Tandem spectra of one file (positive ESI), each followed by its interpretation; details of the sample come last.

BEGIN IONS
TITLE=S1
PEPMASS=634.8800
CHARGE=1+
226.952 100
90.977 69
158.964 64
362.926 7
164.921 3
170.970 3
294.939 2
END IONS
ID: Reads as inorganic or metal-containing ion. Confidence 0.80. RT = 14 s

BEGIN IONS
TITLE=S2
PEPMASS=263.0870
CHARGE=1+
130.050 100 C5H8NO3+
150.969 20
221.010 20
132.959 17
184.988 13
240.947 11
202.998 10
150.022 6
258.957 6
56.050 4
102.055 4
217.084 3
253.940 3
183.017 3
END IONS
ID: Tentative composition C9H15N2O7+. Confidence 0.53. RT = 21 s.
Structure candidates for C9H14N2O7 [M+H]+, most likely first: Glutamylaspartate, NC(CCC(=O)NC(CC(=O)O)C(=O)O)C(=O)O: 30%; none of these: 70%

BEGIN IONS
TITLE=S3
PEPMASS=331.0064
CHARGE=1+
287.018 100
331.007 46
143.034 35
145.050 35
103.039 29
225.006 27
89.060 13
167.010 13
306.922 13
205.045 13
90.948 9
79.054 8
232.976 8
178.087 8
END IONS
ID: Losses from the precursor: CO2 to 287.018. Low-mass fragments fit 103.039 C4H7O3+, 89.060 C4H9O2+, 79.054 C6H7+. No confident formula. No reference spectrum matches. RT = 21 s

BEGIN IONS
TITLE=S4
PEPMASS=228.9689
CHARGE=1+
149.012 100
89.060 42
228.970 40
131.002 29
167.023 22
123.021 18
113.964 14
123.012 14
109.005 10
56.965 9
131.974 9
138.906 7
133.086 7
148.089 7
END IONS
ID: Reads as metal adduct ion. Confidence 0.56. RT = 20 s

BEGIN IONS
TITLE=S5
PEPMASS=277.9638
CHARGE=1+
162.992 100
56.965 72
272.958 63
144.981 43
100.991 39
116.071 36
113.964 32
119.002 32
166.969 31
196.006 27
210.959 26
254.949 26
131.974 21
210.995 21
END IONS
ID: No confident formula. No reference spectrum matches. RT = 21 s

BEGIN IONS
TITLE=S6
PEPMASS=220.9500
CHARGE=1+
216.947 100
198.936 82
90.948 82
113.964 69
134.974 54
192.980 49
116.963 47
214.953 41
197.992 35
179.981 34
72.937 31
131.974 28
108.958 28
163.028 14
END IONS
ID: No confident formula. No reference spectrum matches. RT = 18 s

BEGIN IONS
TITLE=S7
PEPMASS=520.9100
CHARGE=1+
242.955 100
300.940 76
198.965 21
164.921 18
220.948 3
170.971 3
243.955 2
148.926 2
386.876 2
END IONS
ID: Reads as inorganic or metal-containing ion. Confidence 0.80. RT = 17 s

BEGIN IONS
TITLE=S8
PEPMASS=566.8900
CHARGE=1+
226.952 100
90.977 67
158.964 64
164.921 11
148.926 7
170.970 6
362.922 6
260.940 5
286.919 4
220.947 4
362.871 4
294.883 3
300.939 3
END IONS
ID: Reads as inorganic or metal-containing ion. Confidence 0.80. RT = 15 s

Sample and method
MS platform: Q Exactive
Study design: Study assesses how swabs used for collecting fecal samples affect LC-MS metabolomics. Swab types S1, S2 and S3 were extracted with water, ethanol or methanol at different concentrations, alongside swab-free blanks and fecal dilution series.
Run type: blank
Method: C18 RP-UHPLC Q Exactive positive
Study: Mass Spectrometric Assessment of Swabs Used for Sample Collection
Keywords: Swab, metabolomics, GNPS, feces
Repository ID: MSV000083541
